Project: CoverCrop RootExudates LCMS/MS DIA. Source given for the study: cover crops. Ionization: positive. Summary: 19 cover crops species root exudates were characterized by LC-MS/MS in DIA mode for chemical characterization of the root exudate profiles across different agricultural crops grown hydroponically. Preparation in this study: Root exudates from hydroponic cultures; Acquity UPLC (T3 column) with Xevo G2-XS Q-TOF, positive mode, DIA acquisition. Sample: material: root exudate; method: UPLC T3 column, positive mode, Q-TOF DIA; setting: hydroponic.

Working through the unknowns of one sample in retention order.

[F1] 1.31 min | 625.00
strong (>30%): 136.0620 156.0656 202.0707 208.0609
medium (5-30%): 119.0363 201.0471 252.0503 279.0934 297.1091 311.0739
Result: Reads as inorganic or metal-containing ion. This scan alone may not settle the call.

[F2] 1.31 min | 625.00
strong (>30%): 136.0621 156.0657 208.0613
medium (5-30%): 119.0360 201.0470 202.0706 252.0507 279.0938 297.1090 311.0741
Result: Reads as inorganic or metal-containing ion. This scan alone may not settle the call.

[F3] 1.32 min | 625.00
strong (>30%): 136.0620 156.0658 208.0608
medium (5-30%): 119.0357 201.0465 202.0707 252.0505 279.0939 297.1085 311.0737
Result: Reads as inorganic or metal-containing ion. This scan alone may not settle the call.

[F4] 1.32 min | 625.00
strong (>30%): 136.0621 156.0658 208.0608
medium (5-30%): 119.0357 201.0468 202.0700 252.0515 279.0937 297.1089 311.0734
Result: Reads as inorganic or metal-containing ion. This scan alone may not settle the call.

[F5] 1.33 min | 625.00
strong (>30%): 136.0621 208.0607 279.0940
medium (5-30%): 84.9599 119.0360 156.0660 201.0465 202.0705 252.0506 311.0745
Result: Reads as inorganic or metal-containing ion. This scan alone may not settle the call.

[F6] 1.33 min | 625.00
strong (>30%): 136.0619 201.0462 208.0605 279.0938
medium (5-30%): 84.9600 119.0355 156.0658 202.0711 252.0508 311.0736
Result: Reads as inorganic or metal-containing ion. This scan alone may not settle the call.

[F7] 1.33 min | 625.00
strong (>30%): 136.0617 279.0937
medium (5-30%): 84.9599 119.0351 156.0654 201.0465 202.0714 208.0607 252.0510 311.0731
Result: Reads as inorganic or metal-containing ion. This scan alone may not settle the call.

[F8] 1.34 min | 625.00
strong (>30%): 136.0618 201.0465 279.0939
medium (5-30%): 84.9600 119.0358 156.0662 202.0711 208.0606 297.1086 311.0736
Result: Reads as inorganic or metal-containing ion. This scan alone may not settle the call.

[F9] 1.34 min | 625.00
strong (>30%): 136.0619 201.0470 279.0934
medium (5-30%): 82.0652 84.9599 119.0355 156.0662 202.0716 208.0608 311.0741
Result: Reads as inorganic or metal-containing ion. This scan alone may not settle the call.

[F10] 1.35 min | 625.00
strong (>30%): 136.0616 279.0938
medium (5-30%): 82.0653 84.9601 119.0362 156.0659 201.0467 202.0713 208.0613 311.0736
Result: Reads as inorganic or metal-containing ion. This scan alone may not settle the call.

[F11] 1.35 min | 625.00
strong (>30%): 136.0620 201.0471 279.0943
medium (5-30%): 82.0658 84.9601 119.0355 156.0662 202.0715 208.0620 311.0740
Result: Reads as inorganic or metal-containing ion. This scan alone may not settle the call.

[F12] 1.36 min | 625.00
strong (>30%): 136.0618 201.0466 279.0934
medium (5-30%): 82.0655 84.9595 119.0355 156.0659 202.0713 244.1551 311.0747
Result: Reads as inorganic or metal-containing ion. This scan alone may not settle the call.

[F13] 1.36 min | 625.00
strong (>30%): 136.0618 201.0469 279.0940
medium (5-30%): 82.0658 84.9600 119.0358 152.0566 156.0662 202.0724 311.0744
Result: Reads as inorganic or metal-containing ion. This scan alone may not settle the call.

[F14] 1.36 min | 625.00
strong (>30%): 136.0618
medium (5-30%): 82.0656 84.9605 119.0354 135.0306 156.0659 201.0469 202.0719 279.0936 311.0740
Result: Reads as inorganic or metal-containing ion. This scan alone may not settle the call.

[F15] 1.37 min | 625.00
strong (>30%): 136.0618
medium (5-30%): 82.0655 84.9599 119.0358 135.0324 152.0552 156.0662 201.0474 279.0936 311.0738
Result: Reads as inorganic or metal-containing ion. This scan alone may not settle the call.

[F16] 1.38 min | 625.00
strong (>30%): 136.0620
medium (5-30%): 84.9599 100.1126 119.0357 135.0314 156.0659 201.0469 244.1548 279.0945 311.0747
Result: Reads as inorganic or metal-containing ion. This scan alone may not settle the call.

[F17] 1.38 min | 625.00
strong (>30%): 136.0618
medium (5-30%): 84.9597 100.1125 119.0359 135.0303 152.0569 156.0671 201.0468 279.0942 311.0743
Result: Reads as inorganic or metal-containing ion. This scan alone may not settle the call.

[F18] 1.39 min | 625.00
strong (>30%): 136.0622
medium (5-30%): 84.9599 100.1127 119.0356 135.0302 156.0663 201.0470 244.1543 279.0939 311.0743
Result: Reads as inorganic or metal-containing ion. This scan alone may not settle the call.

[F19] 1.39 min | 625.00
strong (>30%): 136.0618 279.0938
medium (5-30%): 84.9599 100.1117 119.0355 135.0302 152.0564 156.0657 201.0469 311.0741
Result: Reads as inorganic or metal-containing ion. This scan alone may not settle the call.

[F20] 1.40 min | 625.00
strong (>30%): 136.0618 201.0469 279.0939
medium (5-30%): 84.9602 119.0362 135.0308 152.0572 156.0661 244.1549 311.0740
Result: Reads as inorganic or metal-containing ion. This scan alone may not settle the call.

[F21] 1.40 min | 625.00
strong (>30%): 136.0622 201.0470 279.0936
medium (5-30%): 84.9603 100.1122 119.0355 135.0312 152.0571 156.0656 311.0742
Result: Reads as inorganic or metal-containing ion. This scan alone may not settle the call.

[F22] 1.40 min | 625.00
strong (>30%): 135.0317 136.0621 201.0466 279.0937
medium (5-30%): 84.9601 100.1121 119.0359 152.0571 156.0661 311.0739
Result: Reads as inorganic or metal-containing ion. This scan alone may not settle the call.

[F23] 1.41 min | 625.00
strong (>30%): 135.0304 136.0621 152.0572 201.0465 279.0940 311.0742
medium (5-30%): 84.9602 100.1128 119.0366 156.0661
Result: Reads as inorganic or metal-containing ion. This scan alone may not settle the call.

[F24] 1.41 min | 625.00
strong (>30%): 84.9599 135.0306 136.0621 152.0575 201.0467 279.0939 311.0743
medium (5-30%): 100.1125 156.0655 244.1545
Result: Reads as inorganic or metal-containing ion. This scan alone may not settle the call.

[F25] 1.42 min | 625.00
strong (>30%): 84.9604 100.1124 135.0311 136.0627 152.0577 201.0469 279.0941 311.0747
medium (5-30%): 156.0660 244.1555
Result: Reads as inorganic or metal-containing ion. This scan alone may not settle the call.

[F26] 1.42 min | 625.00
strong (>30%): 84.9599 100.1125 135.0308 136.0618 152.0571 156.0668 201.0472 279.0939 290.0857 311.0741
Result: Reads as inorganic or metal-containing ion. This scan alone may not settle the call.

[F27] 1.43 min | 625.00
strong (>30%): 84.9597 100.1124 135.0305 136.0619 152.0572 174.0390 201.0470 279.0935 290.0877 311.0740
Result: Reads as inorganic or metal-containing ion. This scan alone may not settle the call.

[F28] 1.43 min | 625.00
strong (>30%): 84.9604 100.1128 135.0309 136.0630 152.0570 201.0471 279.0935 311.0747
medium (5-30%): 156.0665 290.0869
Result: Reads as inorganic or metal-containing ion. This scan alone may not settle the call.

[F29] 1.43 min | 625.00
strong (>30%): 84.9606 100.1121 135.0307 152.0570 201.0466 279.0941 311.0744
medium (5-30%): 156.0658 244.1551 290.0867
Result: Reads as inorganic or metal-containing ion. This scan alone may not settle the call.

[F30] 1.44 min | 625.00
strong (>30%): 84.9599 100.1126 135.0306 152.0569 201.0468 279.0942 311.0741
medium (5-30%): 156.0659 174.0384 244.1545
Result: Reads as inorganic or metal-containing ion. This scan alone may not settle the call.
